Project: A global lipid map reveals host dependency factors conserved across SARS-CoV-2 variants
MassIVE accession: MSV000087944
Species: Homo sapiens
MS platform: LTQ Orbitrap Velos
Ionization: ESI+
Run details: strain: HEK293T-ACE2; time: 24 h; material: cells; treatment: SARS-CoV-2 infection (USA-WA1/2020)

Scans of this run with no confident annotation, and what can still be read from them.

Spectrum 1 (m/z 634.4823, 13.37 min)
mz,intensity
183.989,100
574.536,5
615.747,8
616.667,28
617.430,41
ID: Tentative composition C34H69NO7P+.

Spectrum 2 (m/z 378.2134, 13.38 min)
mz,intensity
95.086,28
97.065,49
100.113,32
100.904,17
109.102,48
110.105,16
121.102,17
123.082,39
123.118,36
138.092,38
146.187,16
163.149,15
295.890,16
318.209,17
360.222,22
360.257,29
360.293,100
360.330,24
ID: By mass alone: 163.149 C12H19+, 138.092 C8H12NO+, 123.118 C9H15+, 121.102 C9H13+, 109.102 C8H13+, 100.113 C6H14N+, 97.065 C6H9O+, 95.086 C7H11+.

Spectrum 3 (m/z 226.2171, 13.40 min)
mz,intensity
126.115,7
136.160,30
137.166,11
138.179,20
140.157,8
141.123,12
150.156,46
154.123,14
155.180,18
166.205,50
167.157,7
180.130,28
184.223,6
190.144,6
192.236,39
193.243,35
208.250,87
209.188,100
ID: Tentative composition C14H28NO+. Some main peaks are unassigned, so the spectrum may be mixed.

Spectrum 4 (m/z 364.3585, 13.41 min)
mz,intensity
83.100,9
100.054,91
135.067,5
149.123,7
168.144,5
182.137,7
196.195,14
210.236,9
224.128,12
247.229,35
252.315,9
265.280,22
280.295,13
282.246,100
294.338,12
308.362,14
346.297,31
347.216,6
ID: Tentative composition C24H46NO+. This scan alone may not settle the call. Some main peaks are unassigned, so the spectrum may be mixed.

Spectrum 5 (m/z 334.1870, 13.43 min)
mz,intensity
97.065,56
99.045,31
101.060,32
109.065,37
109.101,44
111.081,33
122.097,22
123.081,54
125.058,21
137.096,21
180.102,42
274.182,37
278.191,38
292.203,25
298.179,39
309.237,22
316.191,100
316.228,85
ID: By mass alone: 123.081 C8H11O+, 122.097 C8H12N+, 111.081 C7H11O+, 109.101 C8H13+, 101.060 C5H9O2+, 99.045 C5H7O2+.

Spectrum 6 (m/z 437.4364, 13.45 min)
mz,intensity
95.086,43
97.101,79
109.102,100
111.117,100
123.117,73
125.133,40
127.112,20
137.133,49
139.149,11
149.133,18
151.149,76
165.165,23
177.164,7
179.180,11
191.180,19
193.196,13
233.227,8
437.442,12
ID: Likely formula C29H56O2 ([M+H]+, ion C29H57O2+).
Fragment ions: m/z 95.086 C7H11+; m/z 97.101 C7H13+; m/z 109.102 C8H13+; m/z 111.117 C8H15+; m/z 123.117 C9H15+; m/z 125.133 C9H17+; m/z 127.112 C8H15O+; m/z 137.133 C10H17+; m/z 139.149 C10H19+; m/z 149.133 C11H17+; m/z 151.149 C11H19+; m/z 165.165 C12H21+; m/z 177.164 C13H21+; m/z 179.180 C13H23+; m/z 191.180 C14H23+; m/z 193.196 C14H25+; m/z 233.227 C17H29+; m/z 437.442 precursor

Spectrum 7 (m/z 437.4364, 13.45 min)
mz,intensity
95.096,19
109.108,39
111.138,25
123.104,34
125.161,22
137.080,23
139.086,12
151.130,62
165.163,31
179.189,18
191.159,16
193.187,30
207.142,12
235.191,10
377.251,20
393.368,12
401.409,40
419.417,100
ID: Ion formula C29H57O2+; adduct and structure open. This scan alone may not settle the call. Some main peaks are unassigned, so the spectrum may be mixed.

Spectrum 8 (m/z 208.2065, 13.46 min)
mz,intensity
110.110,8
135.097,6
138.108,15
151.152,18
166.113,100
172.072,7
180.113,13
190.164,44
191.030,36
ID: Tentative composition C14H26N+. Some main peaks are unassigned, so the spectrum may be mixed.

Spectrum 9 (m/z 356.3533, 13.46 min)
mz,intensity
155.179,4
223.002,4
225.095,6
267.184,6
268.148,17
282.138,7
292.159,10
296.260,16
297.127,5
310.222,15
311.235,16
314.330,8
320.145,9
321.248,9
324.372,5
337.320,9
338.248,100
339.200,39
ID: Tentative composition C22H46NO2+. Some main peaks are unassigned, so the spectrum may be mixed.

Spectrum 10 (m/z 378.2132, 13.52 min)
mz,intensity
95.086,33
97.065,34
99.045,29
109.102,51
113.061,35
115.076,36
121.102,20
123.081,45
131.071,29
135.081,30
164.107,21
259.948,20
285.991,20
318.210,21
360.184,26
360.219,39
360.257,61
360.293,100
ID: By mass alone: 135.081 C9H11O+, 131.071 C6H11O3+, 123.081 C8H11O+, 121.102 C9H13+, 115.076 C6H11O2+, 113.061 C6H9O2+, 109.102 C8H13+, 99.045 C5H7O2+, 97.065 C6H9O+, 95.086 C7H11+.

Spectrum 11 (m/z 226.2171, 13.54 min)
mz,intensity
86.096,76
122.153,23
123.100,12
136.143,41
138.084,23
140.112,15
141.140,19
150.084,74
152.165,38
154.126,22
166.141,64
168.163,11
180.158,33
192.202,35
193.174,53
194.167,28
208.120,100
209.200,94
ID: Tentative composition C14H28NO+. Some main peaks are unassigned, so the spectrum may be mixed.

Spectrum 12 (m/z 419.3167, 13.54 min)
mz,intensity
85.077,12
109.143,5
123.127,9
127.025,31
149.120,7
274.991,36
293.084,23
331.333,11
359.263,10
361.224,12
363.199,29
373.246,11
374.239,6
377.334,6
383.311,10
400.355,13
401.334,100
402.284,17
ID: Ion formula C26H43O4+; adduct and structure open. This scan alone may not settle the call. Some main peaks are unassigned, so the spectrum may be mixed.

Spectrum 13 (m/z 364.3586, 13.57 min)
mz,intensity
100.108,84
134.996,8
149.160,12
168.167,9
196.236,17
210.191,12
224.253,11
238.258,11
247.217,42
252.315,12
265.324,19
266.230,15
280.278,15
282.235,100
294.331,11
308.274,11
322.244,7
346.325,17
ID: Tentative composition C24H46NO+. This scan alone may not settle the call. Some main peaks are unassigned, so the spectrum may be mixed.

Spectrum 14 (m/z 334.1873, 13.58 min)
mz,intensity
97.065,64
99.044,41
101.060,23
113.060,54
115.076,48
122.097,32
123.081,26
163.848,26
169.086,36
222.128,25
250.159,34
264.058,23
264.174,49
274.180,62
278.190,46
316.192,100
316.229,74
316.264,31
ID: Tentative composition C15H28NO7+. This spectrum alone may not be enough to confirm it.

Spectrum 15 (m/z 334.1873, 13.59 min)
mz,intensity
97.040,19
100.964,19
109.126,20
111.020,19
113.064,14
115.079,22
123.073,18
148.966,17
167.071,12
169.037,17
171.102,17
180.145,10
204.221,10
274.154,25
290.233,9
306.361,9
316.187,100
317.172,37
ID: By mass alone: 171.102 C9H15O3+, 97.040 C4H5N2O+.
